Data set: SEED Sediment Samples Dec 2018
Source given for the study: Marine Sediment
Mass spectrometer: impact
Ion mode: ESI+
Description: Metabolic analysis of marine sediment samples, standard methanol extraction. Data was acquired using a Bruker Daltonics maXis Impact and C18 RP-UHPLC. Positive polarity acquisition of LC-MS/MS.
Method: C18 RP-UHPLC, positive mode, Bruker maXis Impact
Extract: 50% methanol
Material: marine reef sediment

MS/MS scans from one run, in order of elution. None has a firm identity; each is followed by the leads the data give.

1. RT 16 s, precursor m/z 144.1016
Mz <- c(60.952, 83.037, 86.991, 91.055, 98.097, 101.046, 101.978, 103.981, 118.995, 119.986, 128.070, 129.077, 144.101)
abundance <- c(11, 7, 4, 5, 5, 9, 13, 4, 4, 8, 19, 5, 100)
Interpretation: Tentative composition C7H14NO2+.

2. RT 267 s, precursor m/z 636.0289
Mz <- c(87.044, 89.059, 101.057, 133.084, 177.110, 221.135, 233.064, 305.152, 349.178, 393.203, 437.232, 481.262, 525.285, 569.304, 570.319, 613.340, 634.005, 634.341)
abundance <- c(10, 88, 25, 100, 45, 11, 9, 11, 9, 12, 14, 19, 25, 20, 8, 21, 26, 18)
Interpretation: By mass alone: 89.059 C4H9O2+, 87.044 C4H7O2+. Commonly read as 89.059 (polyethylene glycol unit), though other structures fit.

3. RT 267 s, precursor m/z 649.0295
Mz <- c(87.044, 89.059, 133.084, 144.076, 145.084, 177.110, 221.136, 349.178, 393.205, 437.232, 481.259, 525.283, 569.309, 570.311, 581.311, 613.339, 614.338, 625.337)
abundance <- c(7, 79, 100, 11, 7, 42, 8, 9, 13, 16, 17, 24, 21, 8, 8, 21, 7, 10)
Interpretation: By mass alone: 87.044 C4H7O2+.

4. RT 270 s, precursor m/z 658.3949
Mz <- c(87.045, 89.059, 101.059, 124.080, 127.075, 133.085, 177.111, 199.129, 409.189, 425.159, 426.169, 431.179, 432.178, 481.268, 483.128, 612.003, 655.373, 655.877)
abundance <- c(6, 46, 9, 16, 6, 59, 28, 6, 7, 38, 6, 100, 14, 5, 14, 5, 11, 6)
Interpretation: By mass alone: 127.075 C7H11O2+, 101.059 C5H9O2+, 89.059 C4H9O2+. Commonly read as 89.059 (polyethylene glycol unit), though other structures fit.

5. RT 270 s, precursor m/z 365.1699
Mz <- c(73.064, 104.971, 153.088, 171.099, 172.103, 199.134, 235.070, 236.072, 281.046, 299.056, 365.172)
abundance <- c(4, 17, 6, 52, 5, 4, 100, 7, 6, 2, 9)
ion <- c(NA, "H3NaO3P+", "C7H14NaO2+", "C7H16NaO3+", NA, NA, "C7H17NaO5P+", NA, NA, NA, "C14H31NaO7P+ (precursor)")
Interpretation: Ion C14H31NaO7P+, likely [M+Na]+ of C14H31O7P; structure open. Class: Organooxygen compounds.

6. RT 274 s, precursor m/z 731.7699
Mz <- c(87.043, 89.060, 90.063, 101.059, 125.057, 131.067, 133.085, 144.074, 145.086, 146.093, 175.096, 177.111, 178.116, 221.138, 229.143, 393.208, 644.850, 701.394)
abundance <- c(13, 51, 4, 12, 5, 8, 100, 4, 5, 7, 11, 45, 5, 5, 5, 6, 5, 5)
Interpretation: By mass alone: 145.086 C7H13O3+, 101.059 C5H9O2+, 89.060 C4H9O2+, 87.043 C4H7O2+. Commonly read as 89.060 (polyethylene glycol unit), though other structures fit.

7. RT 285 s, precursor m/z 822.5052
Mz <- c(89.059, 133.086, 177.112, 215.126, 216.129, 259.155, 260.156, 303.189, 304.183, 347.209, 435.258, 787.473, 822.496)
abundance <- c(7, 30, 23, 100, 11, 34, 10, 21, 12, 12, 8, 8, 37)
ion <- c("C4H9O2+", NA, "C8H17O4+", "C11H19O4+", NA, NA, NA, NA, NA, "C20H29NO4+•", "C21H39O9+", NA, "C37H76NO18+ (precursor)")
Interpretation: Ion C37H76NO18+, likely [M+NH4]+ of C37H72O18; structure open.
Ranked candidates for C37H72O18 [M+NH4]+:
- O=C(O)CCCCCCCC(=O)OCCOCCOCCOCCOCCOCCOCCOCCOCCOCCOCCOCCOCCOCCO (in silico), p=0.19
- other, p=0.81

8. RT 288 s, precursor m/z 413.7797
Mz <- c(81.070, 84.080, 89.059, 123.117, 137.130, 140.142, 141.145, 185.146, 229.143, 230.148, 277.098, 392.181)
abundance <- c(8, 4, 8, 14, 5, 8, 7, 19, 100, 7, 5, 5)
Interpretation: By mass alone: 123.117 C9H15+, 89.059 C4H9O2+, 81.070 C6H9+.

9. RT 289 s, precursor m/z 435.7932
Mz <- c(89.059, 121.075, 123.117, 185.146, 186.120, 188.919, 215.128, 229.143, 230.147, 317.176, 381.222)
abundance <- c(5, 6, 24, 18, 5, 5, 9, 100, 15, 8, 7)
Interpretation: By mass alone: 121.075 C7H9N2+, 89.059 C4H9O2+.

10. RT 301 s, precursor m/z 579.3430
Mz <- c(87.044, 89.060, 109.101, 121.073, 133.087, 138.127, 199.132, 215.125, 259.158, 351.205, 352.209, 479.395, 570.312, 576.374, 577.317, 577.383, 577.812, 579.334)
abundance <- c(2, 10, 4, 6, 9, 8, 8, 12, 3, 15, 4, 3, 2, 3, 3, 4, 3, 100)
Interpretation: By mass alone: 138.127 C9H16N+, 109.101 C8H13+, 89.060 C4H9O2+, 87.044 C4H7O2+. Commonly read as 89.060 (polyethylene glycol unit), though other structures fit.

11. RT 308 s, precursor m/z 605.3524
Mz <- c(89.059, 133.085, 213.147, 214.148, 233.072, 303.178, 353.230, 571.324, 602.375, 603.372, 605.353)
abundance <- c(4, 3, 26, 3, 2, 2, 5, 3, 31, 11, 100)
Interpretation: By mass alone: 89.059 C4H9O2+.

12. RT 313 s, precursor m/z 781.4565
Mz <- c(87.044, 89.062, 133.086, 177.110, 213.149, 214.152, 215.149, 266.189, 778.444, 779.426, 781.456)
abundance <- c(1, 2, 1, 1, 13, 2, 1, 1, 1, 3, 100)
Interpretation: By mass alone: 87.044 C4H7O2+.

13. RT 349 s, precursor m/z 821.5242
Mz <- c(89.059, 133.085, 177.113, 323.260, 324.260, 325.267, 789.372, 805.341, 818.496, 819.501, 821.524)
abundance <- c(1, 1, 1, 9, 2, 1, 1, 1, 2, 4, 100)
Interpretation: By mass alone: 89.059 C4H9O2+.

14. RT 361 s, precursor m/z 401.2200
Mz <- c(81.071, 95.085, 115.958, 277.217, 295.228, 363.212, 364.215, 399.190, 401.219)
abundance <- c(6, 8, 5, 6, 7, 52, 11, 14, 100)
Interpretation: The ion is C24H30N2NaO2+. This ion alone may not settle the call.

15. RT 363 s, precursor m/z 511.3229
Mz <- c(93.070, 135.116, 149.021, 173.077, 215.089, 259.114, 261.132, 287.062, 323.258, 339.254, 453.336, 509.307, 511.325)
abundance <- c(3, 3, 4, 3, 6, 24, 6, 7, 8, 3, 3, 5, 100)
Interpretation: By mass alone: 135.116 C10H15+, 93.070 C7H9+.

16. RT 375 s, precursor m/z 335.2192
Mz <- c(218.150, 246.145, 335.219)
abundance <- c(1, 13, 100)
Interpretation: The ion is C18H32NaO4+. This ion alone may not settle the call.

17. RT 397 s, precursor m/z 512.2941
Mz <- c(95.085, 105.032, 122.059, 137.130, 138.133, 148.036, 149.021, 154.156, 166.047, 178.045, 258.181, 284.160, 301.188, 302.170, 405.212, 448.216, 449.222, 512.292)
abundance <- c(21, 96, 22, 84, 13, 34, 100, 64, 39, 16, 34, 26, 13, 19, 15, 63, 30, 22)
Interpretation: By mass alone: 95.085 C7H11+.

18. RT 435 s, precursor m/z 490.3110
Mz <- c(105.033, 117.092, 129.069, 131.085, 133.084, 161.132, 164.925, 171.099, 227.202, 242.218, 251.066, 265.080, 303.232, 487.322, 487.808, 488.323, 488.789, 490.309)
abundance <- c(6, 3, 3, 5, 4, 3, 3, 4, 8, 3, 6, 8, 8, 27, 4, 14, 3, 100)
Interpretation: By mass alone: 161.132 C12H17+, 131.085 C10H11+, 129.069 C10H9+.

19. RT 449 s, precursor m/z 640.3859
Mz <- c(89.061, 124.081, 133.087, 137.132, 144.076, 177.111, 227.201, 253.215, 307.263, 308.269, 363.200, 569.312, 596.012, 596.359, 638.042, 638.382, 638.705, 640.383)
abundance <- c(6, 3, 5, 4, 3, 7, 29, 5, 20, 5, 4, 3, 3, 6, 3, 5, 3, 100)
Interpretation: By mass alone: 144.076 C5H10N3O2+, 137.132 C10H17+.

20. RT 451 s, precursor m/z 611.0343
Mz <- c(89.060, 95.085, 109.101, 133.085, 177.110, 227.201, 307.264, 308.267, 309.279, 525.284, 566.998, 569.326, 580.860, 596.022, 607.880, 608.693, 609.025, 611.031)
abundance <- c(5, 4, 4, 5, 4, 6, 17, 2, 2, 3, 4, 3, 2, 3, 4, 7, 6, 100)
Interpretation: By mass alone: 109.101 C8H13+, 95.085 C7H11+.

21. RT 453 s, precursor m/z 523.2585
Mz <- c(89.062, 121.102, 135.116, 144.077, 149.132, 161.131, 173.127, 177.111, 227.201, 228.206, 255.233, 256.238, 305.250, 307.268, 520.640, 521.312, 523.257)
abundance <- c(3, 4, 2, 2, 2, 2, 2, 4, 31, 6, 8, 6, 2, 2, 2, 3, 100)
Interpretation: By mass alone: 161.131 C12H17+, 149.132 C11H17+, 135.116 C10H15+.

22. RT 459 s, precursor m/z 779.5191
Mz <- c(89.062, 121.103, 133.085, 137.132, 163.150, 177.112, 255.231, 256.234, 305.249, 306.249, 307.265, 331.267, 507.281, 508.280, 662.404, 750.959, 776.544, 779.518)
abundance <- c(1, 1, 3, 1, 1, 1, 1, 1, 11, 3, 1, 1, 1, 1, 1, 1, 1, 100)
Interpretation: By mass alone: 137.132 C10H17+.

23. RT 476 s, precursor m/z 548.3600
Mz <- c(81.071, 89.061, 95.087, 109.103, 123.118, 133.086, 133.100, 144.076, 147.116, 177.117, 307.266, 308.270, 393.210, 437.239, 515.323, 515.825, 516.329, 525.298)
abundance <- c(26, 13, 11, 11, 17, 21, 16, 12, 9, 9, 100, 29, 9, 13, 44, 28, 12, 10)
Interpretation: By mass alone: 144.076 C5H10N3O2+.
